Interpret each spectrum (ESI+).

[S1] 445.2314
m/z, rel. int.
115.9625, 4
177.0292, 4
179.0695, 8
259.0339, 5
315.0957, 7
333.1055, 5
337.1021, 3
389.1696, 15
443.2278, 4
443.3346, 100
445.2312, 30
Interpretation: Tentative composition C20H39NaO7P+. Much of the strong signal is not assigned to this ion. It comes off at 11.1 min.

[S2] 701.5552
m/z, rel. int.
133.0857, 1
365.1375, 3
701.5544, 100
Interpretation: Tentative composition C38H78NaO9+. Another ion of the same compound would help confirm this. It comes off at 10.5 min.

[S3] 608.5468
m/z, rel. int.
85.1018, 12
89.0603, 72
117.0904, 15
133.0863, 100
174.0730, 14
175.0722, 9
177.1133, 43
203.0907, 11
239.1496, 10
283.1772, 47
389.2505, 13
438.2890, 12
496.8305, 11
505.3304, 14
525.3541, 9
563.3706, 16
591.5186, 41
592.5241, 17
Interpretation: Tentative composition C34H74NO7+. Confidence 0.56. It comes off at 10.6 min.
Candidates for C34H70O7 [M+NH4]+, with the chance of each: CCCCCCCCCCCCCCCCCCCCCCOCCOCCOCCOCCOCCOCCO (in silico), p=0.15 | other, p=0.85
Fragment ions: 85.1018 = C6H13+ | 117.0904 = C6H13O2+ | 203.0907 = C9H15O5+ | 239.1496 = C10H23O6+ | 283.1772 = C12H27O7+ | 591.5186 = C34H71O7+

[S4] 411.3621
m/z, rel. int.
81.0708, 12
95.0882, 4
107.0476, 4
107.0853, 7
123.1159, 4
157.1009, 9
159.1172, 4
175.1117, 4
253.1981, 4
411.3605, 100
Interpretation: Tentative composition C29H47O+. May be an in-source fragment. Confidence 0.81. It comes off at 10.2 min.
Fragment ions: 81.0708 = C6H9+ | 107.0476 = C7H7O+ | 107.0853 = C8H11+ | 123.1159 = C9H15+ | 157.1009 = C12H13+ | 159.1172 = C12H15+ | 175.1117 = C12H15O+ | 253.1981 = C19H25+ | 411.3605 = precursor

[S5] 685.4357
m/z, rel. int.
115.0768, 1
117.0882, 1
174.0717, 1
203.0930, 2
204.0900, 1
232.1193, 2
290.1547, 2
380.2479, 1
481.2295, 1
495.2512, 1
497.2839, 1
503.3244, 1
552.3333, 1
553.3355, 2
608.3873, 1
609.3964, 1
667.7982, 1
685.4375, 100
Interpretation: Composition C42H63NaO4P+; not identified further. Another ion of the same compound would help confirm this. It comes off at 11.4 min.

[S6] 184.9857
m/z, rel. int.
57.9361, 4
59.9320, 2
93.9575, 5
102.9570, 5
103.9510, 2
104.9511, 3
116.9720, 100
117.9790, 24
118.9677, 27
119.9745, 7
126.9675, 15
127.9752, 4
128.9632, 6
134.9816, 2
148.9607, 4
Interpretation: Reads as inorganic or metal-containing ion. Confidence 0.80. It comes off at 11.4 min.

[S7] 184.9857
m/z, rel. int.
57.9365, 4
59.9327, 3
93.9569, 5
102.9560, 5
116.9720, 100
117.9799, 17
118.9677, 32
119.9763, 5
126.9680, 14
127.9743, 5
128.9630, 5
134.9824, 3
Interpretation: Reads as inorganic or metal-containing ion. Confidence 0.80. It comes off at 12.0 min.

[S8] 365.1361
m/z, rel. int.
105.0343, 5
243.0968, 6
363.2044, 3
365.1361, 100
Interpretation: Tentative composition C20H22NaO5+. This scan alone may not settle the call. Confidence 0.78. It comes off at 10.4 min.
Fragment ions: 105.0343 = C7H5O+ | 243.0968 = C13H16NaO3+ | 365.1361 = precursor

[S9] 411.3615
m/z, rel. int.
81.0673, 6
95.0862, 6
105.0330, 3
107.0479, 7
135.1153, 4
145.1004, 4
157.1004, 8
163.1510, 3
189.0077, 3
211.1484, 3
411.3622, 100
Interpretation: Composition C29H47O+; not identified further. This scan alone may not settle the call. Confidence 0.96. It comes off at 10.7 min.
Candidates, with the chance of each: Stigmasta-3,5-dien-7-one, CCC(CCC(C)C1CCC2C3C(=O)C=C4C=CCCC4(C)C3CCC12C)C(C)C as [M+H]+, p=0.21 | CCC(CCC(C)C1CCC2C3C(=O)C=C4CC(O)CCC4(C)C3CCC12C)C(C)C as [M+H-H2O]+, p=0.05 | CCC(CCC(C)C1CCC2C3=CC=C4CC(O)C=CC4(C)C3CCC21C)C(C)C as [M+H]+, p=0.04 | other, p=0.70
Fragment ions: 95.0862 = C7H11+ | 105.0330 = C7H5O+ | 107.0479 = C7H7O+ | 135.1153 = C10H15+ | 145.1004 = C11H13+ | 157.1004 = C12H13+ | 211.1484 = C16H19+ | 411.3622 = precursor

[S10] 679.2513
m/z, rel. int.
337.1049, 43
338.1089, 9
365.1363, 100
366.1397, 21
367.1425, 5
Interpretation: Formula candidates: C40H39O10+ 0.12. It comes off at 10.3 min.

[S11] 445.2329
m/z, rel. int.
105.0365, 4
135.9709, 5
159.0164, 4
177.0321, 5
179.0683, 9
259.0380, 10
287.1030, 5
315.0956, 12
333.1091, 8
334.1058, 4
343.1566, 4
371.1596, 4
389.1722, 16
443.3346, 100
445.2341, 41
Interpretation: Tentative composition C20H39NaO7P+. Much of the strong signal is not assigned to this ion. It comes off at 11.6 min.

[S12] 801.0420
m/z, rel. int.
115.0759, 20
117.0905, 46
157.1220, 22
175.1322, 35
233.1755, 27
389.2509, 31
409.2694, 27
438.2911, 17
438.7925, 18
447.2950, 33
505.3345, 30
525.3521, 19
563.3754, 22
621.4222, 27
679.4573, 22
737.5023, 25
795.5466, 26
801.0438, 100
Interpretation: No confident match or formula. It comes off at 10.0 min.

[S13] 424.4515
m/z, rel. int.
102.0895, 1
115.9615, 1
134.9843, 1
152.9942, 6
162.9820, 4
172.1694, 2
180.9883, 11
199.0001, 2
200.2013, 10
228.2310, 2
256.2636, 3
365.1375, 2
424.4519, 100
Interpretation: Composition C28H58NO+; not identified further. This scan alone may not settle the call. It comes off at 10.9 min.

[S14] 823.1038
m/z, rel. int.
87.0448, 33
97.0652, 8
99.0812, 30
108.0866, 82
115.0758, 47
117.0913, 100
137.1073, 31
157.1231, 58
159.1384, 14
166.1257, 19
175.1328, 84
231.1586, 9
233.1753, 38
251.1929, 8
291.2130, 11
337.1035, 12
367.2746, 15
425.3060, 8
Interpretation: Small ions: 87.0448 C4H7O2+. It comes off at 10.1 min.

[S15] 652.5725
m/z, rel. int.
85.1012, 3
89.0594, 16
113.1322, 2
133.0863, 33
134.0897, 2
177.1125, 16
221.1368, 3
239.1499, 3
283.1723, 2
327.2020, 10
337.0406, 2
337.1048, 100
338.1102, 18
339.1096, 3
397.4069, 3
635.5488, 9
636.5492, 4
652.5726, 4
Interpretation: Ion C36H78NO8+, likely [M+NH4]+ of C36H74O8; structure open. It comes off at 10.6 min.

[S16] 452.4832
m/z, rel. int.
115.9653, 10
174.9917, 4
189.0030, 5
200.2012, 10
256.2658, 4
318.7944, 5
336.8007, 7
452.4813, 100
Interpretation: Composition C30H62NO+; not identified further. This scan alone may not settle the call. It comes off at 11.6 min.

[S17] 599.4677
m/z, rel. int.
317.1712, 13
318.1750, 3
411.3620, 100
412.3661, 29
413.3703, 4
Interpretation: Ion C38H63O5+, likely [M+H]+ of C38H62O5; structure open. Confidence 0.74. It comes off at 10.2 min.
Candidates for C38H62O5 [M+H]+, with the chance of each: CCC(CCC(C)C1CCC2C3C(=O)C=C4CC(OC(=O)CCCCCCCC(=O)O)CCC4(C)C3CCC12C)C(C)C (in silico), p=0.15 | other, p=0.85
Fragment ions: 411.3620 = C29H47O+

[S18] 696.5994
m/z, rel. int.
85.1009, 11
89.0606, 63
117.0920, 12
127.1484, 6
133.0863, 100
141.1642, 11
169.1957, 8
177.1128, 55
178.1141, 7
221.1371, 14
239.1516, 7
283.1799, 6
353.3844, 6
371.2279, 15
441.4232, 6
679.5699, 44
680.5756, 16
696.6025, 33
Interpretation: Ion C38H82NO9+, likely [M+NH4]+ of C38H78O9; structure open. Class: Organooxygen compounds. Confidence 0.88. It comes off at 10.6 min.
Candidates for C38H78O9 [M+NH4]+, with the chance of each: CCCCCCCCCCCCCCCCCCCCCCOCCOCCOCCOCCOCCOCCOCCOCCO (in silico), p=0.17 | other, p=0.83
Fragment ions: 85.1009 = C6H13+ | 117.0920 = C6H13O2+ | 127.1484 = C9H19+ | 141.1642 = C10H21+ | 169.1957 = C12H25+ | 371.2279 = C16H35O9+ | 679.5699 = C38H79O9+ | 696.6025 = precursor

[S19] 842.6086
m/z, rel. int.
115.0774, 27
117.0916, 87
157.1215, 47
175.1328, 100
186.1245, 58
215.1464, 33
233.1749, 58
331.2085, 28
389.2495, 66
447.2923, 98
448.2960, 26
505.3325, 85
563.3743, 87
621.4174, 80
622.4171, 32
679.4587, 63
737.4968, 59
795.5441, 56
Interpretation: Small ions: 115.0774 C6H11O2+. It comes off at 10.0 min.

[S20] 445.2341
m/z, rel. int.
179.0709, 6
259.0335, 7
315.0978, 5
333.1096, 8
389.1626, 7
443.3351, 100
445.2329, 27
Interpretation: Tentative composition C20H39NaO7P+. Much of the strong signal is not assigned to this ion. It comes off at 10.2 min.

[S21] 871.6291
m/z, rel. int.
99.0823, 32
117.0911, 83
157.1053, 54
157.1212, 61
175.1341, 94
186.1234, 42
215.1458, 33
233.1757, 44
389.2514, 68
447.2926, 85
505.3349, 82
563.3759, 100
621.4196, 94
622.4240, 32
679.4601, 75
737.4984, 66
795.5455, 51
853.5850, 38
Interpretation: Small ions: 99.0823 C6H11O+. It comes off at 10.3 min.

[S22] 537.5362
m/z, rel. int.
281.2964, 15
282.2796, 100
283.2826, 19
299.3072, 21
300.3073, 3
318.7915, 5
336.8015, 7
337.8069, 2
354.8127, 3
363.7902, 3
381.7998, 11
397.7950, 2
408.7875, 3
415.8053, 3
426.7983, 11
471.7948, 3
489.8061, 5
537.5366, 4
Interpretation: [M+H]+ of C34H68N2O2; a weak lead is N-[2-(hexadecanoylamino)ethyl]hexadecanamide, CCCCCCCCCCCCCCCC(=O)NCCNC(=O)CCCCCCCCCCCCCCC or something close to it. Confidence 0.66. It comes off at 11.3 min.
Candidates for C34H68N2O2 [M+H]+, with the chance of each: N-[2-(hexadecanoylamino)ethyl]hexadecanamide, CCCCCCCCCCCCCCCC(=O)NCCNC(=O)CCCCCCCCCCCCCCC, p=0.66 | other, p=0.34
Fragment ions: 281.2964 = C18H37N2+ | 282.2796 = C18H36NO+ | 299.3072 = C18H39N2O+ | 537.5366 = precursor

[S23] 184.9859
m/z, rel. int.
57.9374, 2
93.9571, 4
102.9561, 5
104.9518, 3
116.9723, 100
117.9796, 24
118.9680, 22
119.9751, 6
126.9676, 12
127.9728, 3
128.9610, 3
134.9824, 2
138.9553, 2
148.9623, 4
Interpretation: Reads as inorganic or metal-containing ion. Confidence 0.80. It comes off at 10.9 min.

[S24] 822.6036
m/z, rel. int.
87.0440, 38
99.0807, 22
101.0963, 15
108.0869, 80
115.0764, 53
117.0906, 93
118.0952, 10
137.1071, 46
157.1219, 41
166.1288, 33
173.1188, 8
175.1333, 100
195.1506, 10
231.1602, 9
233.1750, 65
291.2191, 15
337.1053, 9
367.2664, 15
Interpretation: Small ions: 87.0440 C4H7O2+. It comes off at 10.1 min.

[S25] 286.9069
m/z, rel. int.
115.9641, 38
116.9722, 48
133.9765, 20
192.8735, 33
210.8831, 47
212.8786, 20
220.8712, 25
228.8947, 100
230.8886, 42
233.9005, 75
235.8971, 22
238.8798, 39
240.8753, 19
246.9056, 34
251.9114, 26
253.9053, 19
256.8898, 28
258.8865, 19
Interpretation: Reads as inorganic or metal-containing ion. Confidence 0.80. It comes off at 11.2 min.

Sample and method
Source: Homo sapiens
MS platform: maXis
Preparation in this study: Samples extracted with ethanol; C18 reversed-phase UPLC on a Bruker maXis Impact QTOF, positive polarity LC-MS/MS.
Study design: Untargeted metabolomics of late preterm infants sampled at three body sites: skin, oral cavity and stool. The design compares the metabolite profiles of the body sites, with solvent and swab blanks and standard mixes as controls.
Clinical group: healthy late preterm infant
Method: C18 RP-UPLC maXis Impact positive mode
Material: oral cavity swab
MassIVE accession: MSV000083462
